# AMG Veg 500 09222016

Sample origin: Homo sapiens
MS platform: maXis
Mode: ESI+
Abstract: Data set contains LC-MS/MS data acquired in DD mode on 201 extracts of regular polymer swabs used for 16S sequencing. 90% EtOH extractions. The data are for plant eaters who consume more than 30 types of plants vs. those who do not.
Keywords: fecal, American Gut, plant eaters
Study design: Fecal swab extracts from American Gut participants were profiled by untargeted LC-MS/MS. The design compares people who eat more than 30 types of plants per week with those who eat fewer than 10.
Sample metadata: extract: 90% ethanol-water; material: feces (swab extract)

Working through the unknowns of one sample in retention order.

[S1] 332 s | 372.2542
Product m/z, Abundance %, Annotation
78.046, 3, 
81.070, 7, C6H9+
86.096, 15, C5H12N+
95.083, 4, 
98.097, 4, C6H12N+
101.061, 3, 
112.079, 4, 
129.051, 4, 
133.101, 4, C10H13+
135.044, 39, C8H7O2+
160.143, 3, 
177.091, 3, C11H13O2+ (C12H21NO lost)
193.144, 3, 
212.246, 3, 
255.231, 3, 
282.293, 3, 
370.326, 5, 
372.255, 100, C23H34NO3+ precursor
Ion C23H34NO3+, likely [M+H]+ of C23H33NO3; structure open. Likely class: Benzodioxoles. Confidence 0.72.
Candidates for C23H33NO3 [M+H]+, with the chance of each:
11-(1,3-benzodioxol-5-yl)-1-piperidin-1-ylundec-10-en-1-one, O=C(CCCCCCCCC=Cc1ccc2c(c1)OCO2)N1CCCCC1 (in silico), p=11%
CC(C)CNC(=O)C=CCCCCCCCC=Cc1ccc2c(c1)OCO2, p=3%
other, p=86%

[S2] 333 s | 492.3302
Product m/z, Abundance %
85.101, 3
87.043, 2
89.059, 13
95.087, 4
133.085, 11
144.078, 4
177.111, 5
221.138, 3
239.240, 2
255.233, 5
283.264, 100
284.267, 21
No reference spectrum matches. Tentative formulas, best first: C28H46NO6+, score 0.23. Small ions: 89.059 C4H9O2+.

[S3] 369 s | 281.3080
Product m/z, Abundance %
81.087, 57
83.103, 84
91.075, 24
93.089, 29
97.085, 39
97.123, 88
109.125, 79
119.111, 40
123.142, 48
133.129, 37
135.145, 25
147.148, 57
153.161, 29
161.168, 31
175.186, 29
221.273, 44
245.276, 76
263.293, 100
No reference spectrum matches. Formula: undetermined.

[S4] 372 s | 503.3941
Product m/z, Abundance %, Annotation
89.060, 4, 
133.086, 3, 
309.278, 100, C20H37O2+ (C8H18O5 lost)
310.282, 15, 
311.292, 11, C20H39O2+ (C8H16O5 lost)
312.297, 3, 
Ion C28H55O7+, likely [M+H]+ of C28H54O7; structure open. Likely class: Fatty Acyls. Confidence 0.82.

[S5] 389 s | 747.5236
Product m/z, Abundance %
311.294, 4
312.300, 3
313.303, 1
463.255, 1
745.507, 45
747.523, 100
Ion formula probably C38H76NaO12+.

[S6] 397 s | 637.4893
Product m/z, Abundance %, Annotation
89.059, 3, 
133.085, 4, 
171.138, 100, C10H19O2+
172.142, 12, 
177.111, 2, 
199.170, 32, C12H23O2+
200.173, 4, 
227.201, 97, C14H27O2+
228.204, 17, 
311.295, 71, C20H39O2+
312.299, 13, 
Tentatively CCCCCCCCCCCCCCCCCC(=O)OCCOCCOCCOCCOCCOCCOCCOCCO or a related isomer (C34H68O10, [M+H]+). Confidence 0.52.
Candidates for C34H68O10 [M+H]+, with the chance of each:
CCCCCCCCCCCCCCCCCC(=O)OCCOCCOCCOCCOCCOCCOCCOCCO, p=40%
CCCCCCCCCCCC(=O)OCCOCCOCCOCCOCCOCCOCCOCCOCCCCCC, p=7%
CC(C)CCCCCCCCCCCCCCC(=O)OCCOCCOCCOCCOCCOCCOCCOCCO, p=3%
other, p=50%

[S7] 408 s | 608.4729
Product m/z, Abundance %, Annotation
171.138, 87, C10H19O2+
172.141, 8, 
199.168, 4, C12H23O2+
227.200, 100, C14H27O2+
228.205, 12, 
311.295, 15, C20H39O2+
413.247, 3, 
608.474, 15, C32H66NO9+ precursor
Tentatively CCCCCCCCCCCC(=O)OCCOCCOCCOCCOCCOCCOC(=O)CCCCCCC or a related isomer (C32H62O9, [M+NH4]+). Likely class: Glycerolipids. Confidence 0.53.
Candidates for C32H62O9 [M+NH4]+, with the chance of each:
CCCCCCCCCCCC(=O)OCCOCCOCCOCCOCCOCCOC(=O)CCCCCCC, p=44%
CCCCCCCCCCCC(=O)OCCOCCOCCOCCOCCOCCOC(=O)C(CC)CCCC, p=4%
other, p=52%

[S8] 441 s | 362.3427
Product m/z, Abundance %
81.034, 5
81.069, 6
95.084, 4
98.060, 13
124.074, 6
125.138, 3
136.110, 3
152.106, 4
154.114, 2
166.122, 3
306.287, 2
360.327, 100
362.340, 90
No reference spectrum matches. Tentative formulas, best first: C24H44NO+, score 0.81. Top candidate: [M+H]+ of C24H43NO. Under C24H44NO+: peaks explained: 124.074 C7H10NO+, 98.060 C5H8NO+, 81.069 C6H9+, 81.034 C5H5O+.

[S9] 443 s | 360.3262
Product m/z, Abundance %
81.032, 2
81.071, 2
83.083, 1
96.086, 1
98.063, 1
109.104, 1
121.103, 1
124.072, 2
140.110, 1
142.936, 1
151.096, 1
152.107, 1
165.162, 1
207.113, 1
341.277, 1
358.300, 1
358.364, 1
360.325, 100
Ion formula probably C22H43NNaO+. Another ion of the same compound would help confirm this.

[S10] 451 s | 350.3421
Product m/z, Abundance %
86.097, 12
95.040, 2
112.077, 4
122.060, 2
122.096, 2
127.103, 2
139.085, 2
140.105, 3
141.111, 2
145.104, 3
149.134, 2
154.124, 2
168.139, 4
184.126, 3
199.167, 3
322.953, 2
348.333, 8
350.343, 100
Ion formula probably C23H44NO+.

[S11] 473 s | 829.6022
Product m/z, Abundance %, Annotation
87.044, 1, C4H7O2+
95.084, 1, 
133.087, 1, 
227.201, 7, C14H27O2+
228.206, 2, 
255.232, 6, C16H31O2+
256.236, 5, 
283.264, 2, C18H35O2+
311.295, 3, C20H39O2+
601.394, 1, C30H58NaO10+
629.431, 1, 
825.650, 4, 
826.649, 1, 
827.587, 1, 
829.603, 100, C44H86NaO12+ precursor
Ion C44H86NaO12+, likely [M+Na]+ of C44H86O12; structure open. Another ion of the same compound would help confirm this. Confidence 0.84.

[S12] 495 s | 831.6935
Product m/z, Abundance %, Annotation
283.263, 100, C18H35O2+
284.267, 19, 
311.295, 94, C20H39O2+
312.298, 20, 
829.603, 3, 
Ion formula probably C48H95O10+. Another ion of the same compound would help confirm this. Confidence 0.81.

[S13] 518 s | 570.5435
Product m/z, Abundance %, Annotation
95.085, 10, C7H11+
109.100, 30, C8H13+
119.086, 6, C9H11+
127.111, 9, C8H15O+
147.116, 6, C11H15+
254.281, 5, 
266.285, 20, C18H36N+
284.293, 35, C18H38NO+
285.300, 6, 
298.310, 8, C19H40NO+
302.304, 8, C18H40NO2+
510.492, 8, 
534.520, 16, 
535.525, 6, 
552.534, 100, C35H70NO3+ (H2O lost)
553.537, 28, 
554.541, 7, 
570.543, 61, C35H72NO4+ precursor
Tentatively the lipid Cer 35:0;O3 (C35H71NO4, [M+H]+). Confidence 0.51.

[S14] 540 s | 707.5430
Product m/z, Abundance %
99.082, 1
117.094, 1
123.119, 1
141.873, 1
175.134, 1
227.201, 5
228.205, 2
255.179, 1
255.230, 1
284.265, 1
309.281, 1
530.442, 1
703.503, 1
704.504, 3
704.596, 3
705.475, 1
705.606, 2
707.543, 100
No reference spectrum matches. Formula: undetermined.

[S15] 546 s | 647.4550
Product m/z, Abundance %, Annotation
95.085, 2, C7H11+
133.102, 4, 
147.117, 21, C11H15+
148.119, 4, 
159.020, 3, C6H8O3P+
189.162, 3, 
235.050, 14, C12H12O3P+
283.268, 4, 
291.113, 16, C16H20O3P+
311.295, 5, 
329.168, 2, 
347.178, 21, 
348.182, 5, 
403.232, 2, 
404.249, 2, 
441.287, 6, 
442.300, 2, 
647.458, 100, C42H64O3P+ precursor
[M+H]+ of C42H63O3P; best candidate, uncertain: Irgafos 168, CC(C)(C)c1ccc(OP(Oc2ccc(C(C)(C)C)cc2C(C)(C)C)Oc2ccc(C(C)(C)C)cc2C(C)(C)C)c(C(C)(C)C)c1. Likely class: Benzene and substituted derivatives. Confidence 0.56.
Candidates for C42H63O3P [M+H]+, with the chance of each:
Irgafos 168, CC(C)(C)c1ccc(OP(Oc2ccc(C(C)(C)C)cc2C(C)(C)C)Oc2ccc(C(C)(C)C)cc2C(C)(C)C)c(C(C)(C)C)c1, p=56%
tris(3,5-ditert-butylphenyl) phosphite, CC(C)(C)c1cc(OP(Oc2cc(C(C)(C)C)cc(C(C)(C)C)c2)Oc2cc(C(C)(C)C)cc(C(C)(C)C)c2)cc(C(C)(C)C)c1, p=4%
other, p=40%
